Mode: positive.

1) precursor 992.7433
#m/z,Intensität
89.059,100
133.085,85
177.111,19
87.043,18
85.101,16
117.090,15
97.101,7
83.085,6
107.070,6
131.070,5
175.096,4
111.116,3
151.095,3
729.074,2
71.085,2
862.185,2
[M+NH4]+ of C50H102O17; a weak lead is CCCCCCCCCCCCCCCCCCOCCOCCOCCOCCOCCOCCOCCOCCOCCOCCOCCOCCOCCOCCOCCOCCO or something close to it. Eluted at 689 s.
Peak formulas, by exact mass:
- 83.085 = C6H11+
- 85.101 = C6H13+
- 87.043 = C4H7O2+
- 89.059 = C4H9O2+
- 97.101 = C7H13+
- 107.070 = C4H11O3+
- 117.090 = C6H13O2+
- 131.070 = C6H11O3+
- 133.085 = C6H13O3+
- 175.096 = C8H15O4+
- 177.111 = C8H17O4+
Ranked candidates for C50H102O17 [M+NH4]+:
- CCCCCCCCCCCCCCCCCCOCCOCCOCCOCCOCCOCCOCCOCCOCCOCCOCCOCCOCCOCCOCCOCCO (0.52)
- CC(C)CCCCCCCCCCCCCCCOCCOCCOCCOCCOCCOCCOCCOCCOCCOCCOCCOCCOCCOCCOCCOCCO (0.04)
- not listed (0.44)

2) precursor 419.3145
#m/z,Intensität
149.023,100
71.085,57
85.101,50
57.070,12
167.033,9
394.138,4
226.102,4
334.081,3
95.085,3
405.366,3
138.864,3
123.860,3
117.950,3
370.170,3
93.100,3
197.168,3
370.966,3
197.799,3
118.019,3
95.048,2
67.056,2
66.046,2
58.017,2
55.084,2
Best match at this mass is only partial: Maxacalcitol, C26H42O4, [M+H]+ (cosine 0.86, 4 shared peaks). Tentative formulas, best first: C26H43O4+, score 0.65. If right, neutral C26H42O4, [M+H]+. If C26H43O4+: peaks explained: 167.033 C8H7O4+, 149.023 C8H5O3+, 85.101 C6H13+, 71.085 C5H11+, 57.070 C4H9+. Eluted at 689 s.

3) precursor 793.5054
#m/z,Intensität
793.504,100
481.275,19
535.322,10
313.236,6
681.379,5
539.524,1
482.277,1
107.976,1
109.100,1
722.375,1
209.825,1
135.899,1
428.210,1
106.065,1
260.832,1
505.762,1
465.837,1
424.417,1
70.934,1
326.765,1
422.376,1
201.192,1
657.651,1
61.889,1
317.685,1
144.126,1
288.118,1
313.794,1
Ion C42H74NaO12+, likely [M+Na]+ of C42H74O12; structure open. This ion alone may not settle the call. Eluted at 685 s.
Peak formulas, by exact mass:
- 109.100 = C8H13+
- 313.236 = C18H33O4+
- 481.275 = C24H42NaO8+
- 535.322 = C28H48NaO8+
- 681.379 = C34H58NaO12+
- 793.504 = C42H74NaO12+ (precursor)

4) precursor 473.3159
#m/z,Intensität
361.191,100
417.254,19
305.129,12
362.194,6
Ion formula probably C29H46O3P+. Likely class: Benzene and substituted derivatives. Eluted at 675 s.
Peak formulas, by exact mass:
- 305.129 = C17H22O3P+
- 361.191 = C21H30O3P+
- 417.254 = C25H38O3P+ (C4H8 lost)
Ranked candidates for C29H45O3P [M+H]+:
- CC(C)(C)c1ccc(OP(C)(=O)Oc2ccc(C(C)(C)C)cc2C(C)(C)C)c(C(C)(C)C)c1 (0.30)
- bis(2,4-ditert-butylphenyl) methyl phosphite, COP(Oc1ccc(C(C)(C)C)cc1C(C)(C)C)Oc1ccc(C(C)(C)C)cc1C(C)(C)C (0.11)
- Cc1cc(C(C)(C)C)c(OP(O)Oc2ccc(C(C)(C)C)cc2C(C)(C)C)c(C(C)(C)C)c1 (0.04)
- Cc1cc(C(C)(C)C)cc(C(C)(C)C)c1OP(O)Oc1ccc(C(C)(C)C)cc1C(C)(C)C (0.03)
- not listed (0.52)

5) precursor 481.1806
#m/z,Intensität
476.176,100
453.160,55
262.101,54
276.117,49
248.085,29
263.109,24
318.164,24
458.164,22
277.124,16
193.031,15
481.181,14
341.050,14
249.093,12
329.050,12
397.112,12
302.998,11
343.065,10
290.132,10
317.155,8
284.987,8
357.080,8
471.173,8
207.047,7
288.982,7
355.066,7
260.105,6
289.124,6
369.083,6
Reads as metal adduct ion. Eluted at 677 s.

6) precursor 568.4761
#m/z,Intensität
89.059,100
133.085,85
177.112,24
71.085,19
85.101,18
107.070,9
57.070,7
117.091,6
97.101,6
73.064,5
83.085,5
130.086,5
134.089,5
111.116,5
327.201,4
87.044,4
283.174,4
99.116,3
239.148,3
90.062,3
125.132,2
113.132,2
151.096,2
[M+NH4]+ of C30H62O8; a weak lead is CCCCCCCCCCCCCCCCOCCOCCOCCOCCOCCOCCOCCO or something close to it. Eluted at 667 s.
Peak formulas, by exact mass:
- 57.070 = C4H9+
- 71.085 = C5H11+
- 73.064 = C4H9O+
- 83.085 = C6H11+
- 85.101 = C6H13+
- 97.101 = C7H13+
- 107.070 = C4H11O3+
- 111.116 = C8H15+
- 117.091 = C6H13O2+
Ranked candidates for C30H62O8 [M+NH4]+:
- CCCCCCCCCCCCCCCCOCCOCCOCCOCCOCCOCCOCCO (0.68)
- not listed (0.32)

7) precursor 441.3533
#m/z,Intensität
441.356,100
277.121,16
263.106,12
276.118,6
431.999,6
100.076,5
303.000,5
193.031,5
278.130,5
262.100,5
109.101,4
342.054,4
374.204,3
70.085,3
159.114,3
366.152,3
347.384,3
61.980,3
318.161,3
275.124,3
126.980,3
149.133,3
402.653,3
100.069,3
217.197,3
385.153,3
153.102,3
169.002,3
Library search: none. Formula: undetermined. By mass alone: 153.102 C8H13N2O+, 109.101 C8H13+, 100.076 C5H10NO+. Eluted at 672 s.

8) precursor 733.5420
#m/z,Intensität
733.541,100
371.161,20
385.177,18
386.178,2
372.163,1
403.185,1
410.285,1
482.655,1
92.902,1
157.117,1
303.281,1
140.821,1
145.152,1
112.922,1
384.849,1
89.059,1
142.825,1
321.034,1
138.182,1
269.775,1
Composition C38H78NaO11+; not identified further. This ion alone may not settle the call. Eluted at 696 s.

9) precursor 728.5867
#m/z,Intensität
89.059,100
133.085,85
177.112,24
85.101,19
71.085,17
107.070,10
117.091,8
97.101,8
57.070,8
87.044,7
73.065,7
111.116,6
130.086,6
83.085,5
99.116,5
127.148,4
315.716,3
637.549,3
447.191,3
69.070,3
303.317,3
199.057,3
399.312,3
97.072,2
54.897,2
[M+NH4]+ of C38H78O11; a weak lead is CCCCCCCCCCCCCCCCCCOCCOCCOCCOCCOCCOCCOCCOCCOCCOCCO or something close to it. Eluted at 696 s.
Peak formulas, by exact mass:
- 57.070 = C4H9+
- 71.085 = C5H11+
- 73.065 = C4H9O+
- 83.085 = C6H11+
- 85.101 = C6H13+
- 87.044 = C4H7O2+
- 97.101 = C7H13+
- 99.116 = C7H15+
- 107.070 = C4H11O3+
- 111.116 = C8H15+
- 117.091 = C6H13O2+
Ranked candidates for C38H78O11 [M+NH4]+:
- CCCCCCCCCCCCCCCCCCOCCOCCOCCOCCOCCOCCOCCOCCOCCOCCO (0.68)
- not listed (0.32)

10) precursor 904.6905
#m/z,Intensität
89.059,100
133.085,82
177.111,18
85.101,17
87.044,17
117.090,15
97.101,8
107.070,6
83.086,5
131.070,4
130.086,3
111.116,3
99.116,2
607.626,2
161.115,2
Ion C46H98NO15+, likely [M+NH4]+ of C46H94O15; structure open. Eluted at 691 s.
Peak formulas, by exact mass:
- 83.086 = C6H11+
- 85.101 = C6H13+
- 87.044 = C4H7O2+
- 89.059 = C4H9O2+
- 97.101 = C7H13+
- 107.070 = C4H11O3+
- 117.090 = C6H13O2+
- 133.085 = C6H13O3+
- 177.111 = C8H17O4+
Ranked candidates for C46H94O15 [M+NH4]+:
- CCCCCCCCCCCCCCCCCCOCCOCCOCCOCCOCCOCCOCCOCCOCCOCCOCCOCCOCCOCCO (0.48)
- not listed (0.52)

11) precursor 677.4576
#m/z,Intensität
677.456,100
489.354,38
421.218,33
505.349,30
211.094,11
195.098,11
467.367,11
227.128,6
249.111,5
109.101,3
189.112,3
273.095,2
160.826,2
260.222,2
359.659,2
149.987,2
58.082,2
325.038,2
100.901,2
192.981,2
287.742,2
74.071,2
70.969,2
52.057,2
Ion formula probably C37H66NaO9+. Eluted at 681 s.
Peak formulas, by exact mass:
- 109.101 = C8H13+
- 189.112 = C9H17O4+
- 195.098 = C9H16NaO3+
- 249.111 = C14H17O4+
- 273.095 = C12H17O7+
- 421.218 = C21H34NaO7+
- 467.367 = C26H52NaO5+
- 677.456 = C37H66NaO9+ (precursor)

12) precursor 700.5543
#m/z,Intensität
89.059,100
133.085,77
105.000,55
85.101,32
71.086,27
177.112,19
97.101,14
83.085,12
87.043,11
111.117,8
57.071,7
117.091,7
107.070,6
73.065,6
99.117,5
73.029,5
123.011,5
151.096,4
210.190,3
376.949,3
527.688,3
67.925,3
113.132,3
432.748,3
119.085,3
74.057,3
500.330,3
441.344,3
[M+NH4]+ of C36H74O11; a weak lead is CCCCCCCCCCCCCCCCOCCOCCOCCOCCOCCOCCOCCOCCOCCOCCO or something close to it. Likely class: Organooxygen compounds. Eluted at 666 s.
Peak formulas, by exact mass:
- 57.071 = C4H9+
- 71.086 = C5H11+
- 73.029 = C3H5O2+
- 73.065 = C4H9O+
- 83.085 = C6H11+
- 85.101 = C6H13+
- 87.043 = C4H7O2+
- 89.059 = C4H9O2+
- 97.101 = C7H13+
- 99.117 = C7H15+
- 107.070 = C4H11O3+
- 111.117 = C8H15+
- 117.091 = C6H13O2+
- 133.085 = C6H13O3+
- 151.096 = C6H15O4+
- 177.112 = C8H17O4+
Ranked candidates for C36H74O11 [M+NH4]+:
- CCCCCCCCCCCCCCCCOCCOCCOCCOCCOCCOCCOCCOCCOCCOCCO (0.40)
- not listed (0.60)

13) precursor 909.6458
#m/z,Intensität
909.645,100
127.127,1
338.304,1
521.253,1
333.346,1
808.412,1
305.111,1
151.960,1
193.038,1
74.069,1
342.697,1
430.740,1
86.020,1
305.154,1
Ion formula probably C46H94NaO15+. This ion alone may not settle the call. Eluted at 691 s.

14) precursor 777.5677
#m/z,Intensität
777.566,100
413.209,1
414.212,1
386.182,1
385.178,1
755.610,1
Composition C40H82NaO12+; not identified further. This ion alone may not settle the call. Eluted at 694 s.

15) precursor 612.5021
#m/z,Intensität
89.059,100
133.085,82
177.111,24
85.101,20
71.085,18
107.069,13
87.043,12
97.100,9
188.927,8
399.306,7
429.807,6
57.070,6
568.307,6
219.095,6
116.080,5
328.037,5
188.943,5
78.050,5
[M+NH4]+ of C32H66O9; a weak lead is CCCCCCCCCCCCCCCCOCCOCCOCCOCCOCCOCCOCCOCCO or something close to it. Eluted at 668 s.
Peak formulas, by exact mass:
- 57.070 = C4H9+
- 71.085 = C5H11+
- 85.101 = C6H13+
- 87.043 = C4H7O2+
- 97.100 = C7H13+
- 107.069 = C4H11O3+
Ranked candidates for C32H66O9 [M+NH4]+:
- CCCCCCCCCCCCCCCCOCCOCCOCCOCCOCCOCCOCCOCCO (0.68)
- not listed (0.32)

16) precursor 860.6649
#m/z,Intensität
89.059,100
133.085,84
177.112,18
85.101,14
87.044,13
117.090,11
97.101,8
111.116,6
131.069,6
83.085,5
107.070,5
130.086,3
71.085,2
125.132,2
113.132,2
[M+NH4]+ of C44H90O14; a weak lead is CCCCCCCCCCCCCCCCCCOCCOCCOCCOCCOCCOCCOCCOCCOCCOCCOCCOCCOCCO or something close to it. Likely class: Organooxygen compounds. Eluted at 692 s.
Peak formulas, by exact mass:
- 83.085 = C6H11+
- 85.101 = C6H13+
- 87.044 = C4H7O2+
- 89.059 = C4H9O2+
- 97.101 = C7H13+
- 107.070 = C4H11O3+
- 111.116 = C8H15+
- 117.090 = C6H13O2+
- 131.069 = C6H11O3+
- 133.085 = C6H13O3+
- 177.112 = C8H17O4+
Ranked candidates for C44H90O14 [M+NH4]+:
- CCCCCCCCCCCCCCCCCCOCCOCCOCCOCCOCCOCCOCCOCCOCCOCCOCCOCCOCCO (0.59)
- not listed (0.41)

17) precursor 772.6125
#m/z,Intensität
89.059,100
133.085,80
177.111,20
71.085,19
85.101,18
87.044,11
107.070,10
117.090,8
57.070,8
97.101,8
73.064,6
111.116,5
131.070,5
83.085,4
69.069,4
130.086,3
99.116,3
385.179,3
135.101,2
[M+NH4]+ of C40H82O12; a weak lead is CCCCCCCCCCCCCCCCCCOCCOCCOCCOCCOCCOCCOCCOCCOCCOCCOCCO or something close to it. Eluted at 695 s.
Peak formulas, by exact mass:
- 57.070 = C4H9+
- 71.085 = C5H11+
- 73.064 = C4H9O+
- 83.085 = C6H11+
- 85.101 = C6H13+
- 87.044 = C4H7O2+
- 89.059 = C4H9O2+
- 97.101 = C7H13+
- 107.070 = C4H11O3+
- 111.116 = C8H15+
- 117.090 = C6H13O2+
- 131.070 = C6H11O3+
- 133.085 = C6H13O3+
- 177.111 = C8H17O4+
Ranked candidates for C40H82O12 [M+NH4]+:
- CCCCCCCCCCCCCCCCCCOCCOCCOCCOCCOCCOCCOCCOCCOCCOCCOCCO (0.57)
- not listed (0.43)

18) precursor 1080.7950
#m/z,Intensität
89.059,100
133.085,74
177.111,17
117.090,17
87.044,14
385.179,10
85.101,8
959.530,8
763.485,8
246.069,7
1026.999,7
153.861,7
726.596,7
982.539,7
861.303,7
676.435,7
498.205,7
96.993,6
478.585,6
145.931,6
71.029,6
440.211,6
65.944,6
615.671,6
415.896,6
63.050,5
Ion C54H114NO19+, likely [M+NH4]+ of C54H110O19; structure open. Eluted at 688 s.
Peak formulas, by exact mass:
- 85.101 = C6H13+
- 87.044 = C4H7O2+
- 89.059 = C4H9O2+
- 117.090 = C6H13O2+
- 133.085 = C6H13O3+
- 177.111 = C8H17O4+
- 385.179 = C26H25O3+
- 440.211 = C18H34NO11+
Ranked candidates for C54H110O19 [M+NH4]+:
- CCCCCCCCCCCCCCCCCCOCCOCCOCCOCCOCCOCCOCCOCCOCCOCCOCCOCCOCCOCCOCCOCCOCCOCCO (0.48)
- not listed (0.52)

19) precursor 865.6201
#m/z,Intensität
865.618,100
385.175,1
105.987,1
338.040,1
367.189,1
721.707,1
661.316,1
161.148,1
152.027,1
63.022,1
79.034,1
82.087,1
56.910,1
Composition C44H90NaO14+; not identified further. This ion alone may not settle the call. Eluted at 692 s.

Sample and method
Source given for the study: environmental samples
Mass spectrometer: LTQ Orbitrap Elite
Study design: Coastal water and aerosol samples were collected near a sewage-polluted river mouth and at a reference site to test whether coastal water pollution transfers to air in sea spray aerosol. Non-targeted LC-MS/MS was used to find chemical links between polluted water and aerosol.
Material: sea spray aerosol on filter
Title: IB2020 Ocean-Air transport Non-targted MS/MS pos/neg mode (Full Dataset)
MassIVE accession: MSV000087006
